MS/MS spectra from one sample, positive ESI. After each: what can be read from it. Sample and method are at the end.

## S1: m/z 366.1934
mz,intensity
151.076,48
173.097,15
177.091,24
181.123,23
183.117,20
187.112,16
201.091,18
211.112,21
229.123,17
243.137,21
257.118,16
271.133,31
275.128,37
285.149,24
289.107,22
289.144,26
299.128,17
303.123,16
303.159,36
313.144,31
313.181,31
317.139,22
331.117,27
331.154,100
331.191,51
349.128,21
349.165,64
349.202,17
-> No formula scored well. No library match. Elutes at 251 s.

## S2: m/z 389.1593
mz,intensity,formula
95.086,16,C7H11+
105.070,14,C8H9+
107.086,19,C8H11+
109.065,17,C7H9O+
121.065,15,C8H9O+
121.102,16,C9H13+
123.081,15,C8H11O+
133.101,17,C10H13+
135.081,20,C9H11O+
137.060,19,C8H9O2+
147.081,19,C10H11O+
161.096,15,C11H13O+
167.071,14,C9H11O3+
173.097,15,C12H13O+
175.112,15,C12H15O+
189.092,14,C12H13O2+
203.107,18,C13H15O2+
215.107,17,C14H15O2+
227.107,16,C15H15O2+
255.138,15,C17H19O2+
283.133,17,C18H19O3+
297.149,19,C19H21O3+
343.191,17,
353.175,18,
354.163,15,
371.147,32,
371.192,33,
389.160,100,precursor
-> Best ion formula, uncertain: C21H25O7+. Confidence 0.68. Elutes at 237 s.

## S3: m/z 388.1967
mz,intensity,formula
91.055,40,C7H7+
163.076,32,C10H11O2+
167.071,32,C9H11O3+
191.070,35,C11H11O3+
205.087,34,C12H13O3+
215.070,38,
219.102,38,
233.081,62,
233.117,35,
247.097,70,
261.077,55,
261.112,56,C15H17O4+
275.095,46,
275.125,46,
279.086,33,
289.071,45,
289.107,33,C16H17O5+
293.102,74,C15H17O6+
293.139,65,C16H21O5+
303.123,48,C17H19O5+
307.118,65,C16H19O6+
321.097,100,
321.134,77,C17H21O6+
335.149,47,C18H23O6+
339.108,41,
339.144,55,C17H23O7+
353.123,52,
353.160,75,C18H25O7+
-> Ion C18H30NO8+, likely [M+NH4]+ of C18H26O8; structure open. Confidence 0.96. Elutes at 242 s.

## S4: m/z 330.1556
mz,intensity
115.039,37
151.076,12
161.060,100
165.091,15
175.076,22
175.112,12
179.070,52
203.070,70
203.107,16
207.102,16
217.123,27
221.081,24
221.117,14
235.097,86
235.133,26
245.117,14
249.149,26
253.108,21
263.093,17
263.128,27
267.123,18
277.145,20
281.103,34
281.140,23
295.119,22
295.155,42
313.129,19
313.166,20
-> Likely calcium adduct ion: CaC10H27N4O4Na+. Confidence 0.58. Elutes at 246 s.

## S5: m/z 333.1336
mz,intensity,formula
109.065,13,C7H9O+
135.081,13,C9H11O+
157.101,16,C12H13+
161.096,14,C11H13O+
171.117,16,C13H15+
173.096,17,C12H13O+
185.096,19,C13H13O+
199.112,18,C14H15O+
213.091,15,C14H13O2+
213.128,18,C15H17O+
227.107,24,C15H15O2+
241.124,16,C16H17O2+
245.116,16,
255.100,23,
255.139,24,C17H19O2+
259.131,14,
269.154,16,
273.078,18,C15H13O5+
273.114,28,C16H17O4+
273.150,20,
287.129,21,C17H19O4+
287.165,23,
297.149,16,
301.112,17,
315.088,14,
315.124,31,C18H19O5+
315.160,37,
333.133,100,precursor
-> Composition C18H21O6+; not identified further. A better scan would help confirm this. Confidence 0.98. Elutes at 236 s.

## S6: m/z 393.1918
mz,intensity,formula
109.065,35,C7H9O+
123.081,31,C8H11O+
135.081,37,C9H11O+
147.081,29,C10H11O+
157.101,34,C12H13+
161.096,31,C11H13O+
199.112,36,C14H15O+
213.128,31,C15H17O+
227.107,41,C15H15O2+
227.143,30,C16H19O+
241.123,36,C16H17O2+
255.139,45,C17H19O2+
269.120,33,
269.154,40,C18H21O2+
283.134,41,C18H19O3+
287.129,31,C17H19O4+
297.150,48,C19H21O3+
301.145,43,C18H21O4+
311.166,29,C20H23O3+
315.124,40,C18H19O5+
315.161,57,C19H23O4+
329.176,34,C20H25O4+
333.135,38,C18H21O6+
343.156,55,C20H23O5+
357.171,36,C21H25O5+
361.166,46,C20H25O6+
375.183,48,C21H27O6+
393.193,100,precursor
-> Ion C21H29O7+, likely [M+H]+ of C21H28O7; structure open. Confidence 0.86. Elutes at 245 s.

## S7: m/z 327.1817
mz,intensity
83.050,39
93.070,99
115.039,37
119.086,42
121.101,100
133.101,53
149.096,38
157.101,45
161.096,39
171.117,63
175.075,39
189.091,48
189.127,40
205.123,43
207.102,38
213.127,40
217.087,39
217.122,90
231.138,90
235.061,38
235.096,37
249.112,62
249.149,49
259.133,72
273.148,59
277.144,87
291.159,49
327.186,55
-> Likely calcium adduct ion: CaC14H32O4Na+. Confidence 0.56. Elutes at 245 s.

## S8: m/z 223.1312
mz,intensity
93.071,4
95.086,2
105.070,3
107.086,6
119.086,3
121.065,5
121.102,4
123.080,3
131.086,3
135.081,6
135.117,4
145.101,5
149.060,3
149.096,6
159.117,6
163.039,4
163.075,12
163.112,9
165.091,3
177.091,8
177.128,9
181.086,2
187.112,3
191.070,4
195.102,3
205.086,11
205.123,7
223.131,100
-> Neutral losses: 2 H2O to 187.112, C3H6 to 181.086. Small ions: 159.117 C12H15+, 145.101 C11H13+, 135.117 C10H15+, 131.086 C10H11+, 95.086 C7H11+. No formula scored well. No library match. Elutes at 241 s.

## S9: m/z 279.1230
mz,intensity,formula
131.086,34,C10H11+
145.101,50,C11H13+
159.081,45,C11H11O+
159.117,42,C12H15+
173.096,69,C12H13O+
173.132,34,C13H17+
177.091,40,C11H13O2+
187.075,33,C12H11O2+
187.112,37,C13H15O+
191.071,34,C11H11O3+
191.107,40,C12H15O2+
201.091,62,C13H13O2+
201.128,46,C14H17O+
205.086,36,C12H13O3+
205.122,43,C13H17O2+
215.107,54,C14H15O2+
219.066,63,C12H11O4+
219.101,86,
219.137,39,
229.122,79,
233.117,64,C14H17O3+
233.153,40,
243.102,29,C15H15O3+
247.096,45,
247.133,37,
261.114,65,C15H17O4+
261.150,90,
279.124,100,precursor
-> Composition C15H19O5+; not identified further. Confidence 1.00. Elutes at 243 s.

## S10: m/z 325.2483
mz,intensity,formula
107.086,18,C8H11+
109.102,19,C8H13+
119.086,19,C9H11+
133.101,19,C10H13+
145.101,22,C11H13+
154.123,100,C9H16NO+
159.117,19,C12H15+
161.096,18,C11H13O+
171.149,58,C9H19N2O+
173.096,19,C12H13O+
175.112,19,C12H15O+
187.112,26,
191.107,16,
205.087,19,
215.107,17,
219.102,19,
229.123,17,
233.081,24,
233.117,18,
247.133,28,
255.174,20,
272.202,16,C18H26NO+
273.185,37,
275.128,17,
290.212,25,C18H28NO2+
293.139,16,
307.155,20,
325.249,17,precursor
-> Ion C18H33N2O3+, likely [M+H]+ of C18H32N2O3; structure open. A better scan would help confirm this. Confidence 0.80. Elutes at 249 s.

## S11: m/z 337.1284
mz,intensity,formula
167.070,27,C9H11O3+
171.117,3,
175.075,4,
177.055,27,C10H9O3+
185.060,12,C12H9O2+
189.091,4,
191.070,3,
199.076,3,
199.112,3,
203.070,6,C12H11O3+
203.106,3,
209.081,11,C11H13O4+
213.055,18,
217.086,10,C13H13O3+
217.121,3,
230.057,14,C13H10O4+•
231.065,25,C13H11O4+
231.100,4,
231.137,3,
245.081,62,C14H13O4+
259.097,5,C15H15O4+
259.133,5,C16H19O3+
273.076,100,C15H13O5+
277.107,5,C15H17O5+
291.159,3,
305.102,14,C16H17O6+
319.154,5,
337.127,5,precursor
-> Ion C17H21O7+, likely [M+H]+ of C17H20O7; structure open. Confidence 0.78. Elutes at 247 s.

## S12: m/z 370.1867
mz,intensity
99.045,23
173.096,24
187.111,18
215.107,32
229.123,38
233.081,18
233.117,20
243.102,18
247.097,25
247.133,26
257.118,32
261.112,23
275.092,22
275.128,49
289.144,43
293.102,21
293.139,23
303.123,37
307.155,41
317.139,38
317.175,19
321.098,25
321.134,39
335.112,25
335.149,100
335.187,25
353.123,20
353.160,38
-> Likely calcium adduct ion: CaC17H32NO5+. Confidence 0.62. Elutes at 239 s.

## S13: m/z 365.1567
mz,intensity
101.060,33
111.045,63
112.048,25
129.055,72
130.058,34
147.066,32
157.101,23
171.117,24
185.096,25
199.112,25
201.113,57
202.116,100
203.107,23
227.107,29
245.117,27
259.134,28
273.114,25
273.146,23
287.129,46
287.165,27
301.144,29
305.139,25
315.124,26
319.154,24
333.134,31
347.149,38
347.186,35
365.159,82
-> Small ions: 171.117 C13H15+, 157.101 C12H13+, 111.045 C6H7O2+, 101.060 C5H9O2+. No formula scored well. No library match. Elutes at 243 s.

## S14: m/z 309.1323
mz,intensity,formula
147.081,37,C10H11O+
161.097,44,C11H13O+
175.076,52,C11H11O2+
175.112,43,C12H15O+
185.097,38,C13H13O+
189.091,65,C12H13O2+
189.128,31,C13H17O+
203.070,33,
203.107,64,C13H15O2+
217.051,38,
217.086,51,C13H13O3+
217.122,42,C14H17O2+
231.102,86,C14H15O3+
231.138,71,C15H19O2+
235.096,31,C13H15O4+
245.117,34,C15H17O3+
245.154,29,
249.076,39,C13H13O5+
249.112,58,
259.097,39,C15H15O4+
259.133,37,
263.128,57,C15H19O4+
273.149,36,
277.108,51,C15H17O5+
291.087,75,
291.123,53,C16H19O5+
291.160,49,
309.133,100,precursor
-> Ion C16H21O6+, likely [M+H]+ of C16H20O6; structure open. Confidence 0.81. Elutes at 237 s.

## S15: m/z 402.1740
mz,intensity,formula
85.029,15,C4H5O2+
97.029,19,C5H5O2+
99.045,13,C5H7O2+
101.024,34,C4H5O3+
109.029,15,C6H5O2+
119.034,100,C4H7O4+
119.086,19,C9H11+
121.101,21,C9H13+
127.039,35,C6H7O3+
169.013,30,C7H5O5+
201.091,13,C13H13O2+
219.101,13,C13H15O3+
233.080,13,
247.097,17,
275.092,18,C15H15O5+
275.128,14,C16H19O4+
289.107,22,C16H17O5+
293.103,14,C15H17O6+
307.118,21,C16H19O6+
317.140,14,
321.134,17,C17H21O6+
335.113,33,C17H19O7+
335.150,18,
349.134,17,
349.163,20,
353.123,22,C17H21O8+
367.138,30,
367.177,16,
-> Best ion formula, uncertain: C18H28NO9+. A better scan would help confirm this. Confidence 0.54. Elutes at 233 s.

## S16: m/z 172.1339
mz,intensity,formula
81.071,6,C6H9+
83.086,4,C6H11+
85.065,2,
89.940,3,
91.055,4,
93.070,2,
95.086,7,C7H11+
107.951,3,
109.102,100,C8H13+
111.081,4,C7H11O+
119.086,8,C9H11+
130.967,8,
137.096,6,C9H13O+
148.977,9,
155.107,16,C9H15O2+
-> Ion C9H18NO2+, likely [M+NH4]+ of C9H14O2; structure open. Confidence 0.83. Elutes at 232 s.

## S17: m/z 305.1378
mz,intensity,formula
145.101,13,C11H13+
157.101,17,C12H13+
161.060,14,C10H9O2+
161.096,13,C11H13O+
171.117,17,
173.096,14,C12H13O+
185.097,15,C13H13O+
199.112,21,C14H15O+
203.106,15,
213.092,17,C14H13O2+
213.127,14,C15H17O+
217.086,15,C13H13O3+
217.122,17,
227.107,46,C15H15O2+
231.100,19,
241.122,16,C16H17O2+
245.046,14,
245.079,21,
245.116,35,
255.076,21,
259.133,29,C16H19O3+
259.166,14,
269.119,14,C17H17O3+
273.084,23,
287.094,22,
287.129,51,C17H19O4+
287.164,20,
305.138,100,precursor
-> Composition C17H21O5+; not identified further. A better scan would help confirm this. Confidence 0.97. Elutes at 237 s.

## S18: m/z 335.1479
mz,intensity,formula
107.086,14,C8H11+
161.096,15,C11H13O+
173.097,17,C12H13O+
187.076,15,
187.112,18,C13H15O+
201.128,16,C14H17O+
211.112,19,C15H15O+
215.107,29,C14H15O2+
229.087,20,C14H13O3+
229.122,31,C15H17O2+
239.106,15,
243.101,18,C13H16NaO3+
243.138,20,
257.081,15,
257.117,37,
271.134,20,
275.091,19,C13H16NaO5+
275.129,26,C16H19O4+
285.116,14,
289.144,32,
299.129,16,
299.165,15,
303.089,16,
303.125,24,
317.103,16,
317.139,36,
317.176,24,
335.149,100,precursor
-> Best ion formula, uncertain: C16H24NaO6+. Another ion of the same compound would help confirm this. Confidence 0.75. Elutes at 235 s.

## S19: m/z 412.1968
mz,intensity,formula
213.128,21,C15H17O+
215.108,20,C14H15O2+
229.122,25,C15H17O2+
253.124,22,C17H17O2+
257.118,22,
271.135,43,C17H19O3+
275.130,20,C16H19O4+
285.114,21,C17H17O4+
289.145,22,C17H21O4+
299.129,40,C18H19O4+
299.165,23,C19H23O3+
303.125,28,C17H19O5+
313.145,22,C19H21O4+
317.102,23,C17H17O6+
317.140,53,C18H21O5+
317.177,21,C19H25O4+
327.124,20,C19H19O5+
331.155,46,C19H23O5+
335.150,33,C18H23O6+
345.135,52,C19H21O6+
349.166,41,C19H25O6+
359.150,38,C20H23O6+
359.188,29,
363.107,21,
363.146,48,C19H23O7+
377.159,100,
377.206,37,
395.171,49,C20H27O8+
-> Ion C20H30NO8+, likely [M+NH4]+ of C20H26O8; structure open. Confidence 0.95. Elutes at 244 s.

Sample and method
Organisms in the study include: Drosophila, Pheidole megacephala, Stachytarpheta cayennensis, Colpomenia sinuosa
Mass spectrometer: Q Exactive
Preparation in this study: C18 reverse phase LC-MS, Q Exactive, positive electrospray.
This injection: material: seawater dissolved organic matter; extract: methanol (100%); latitude and longitude as deposited: 21.62 N, 158.02 W; method: C18 reverse phase, positive mode, Q Exactive
Study: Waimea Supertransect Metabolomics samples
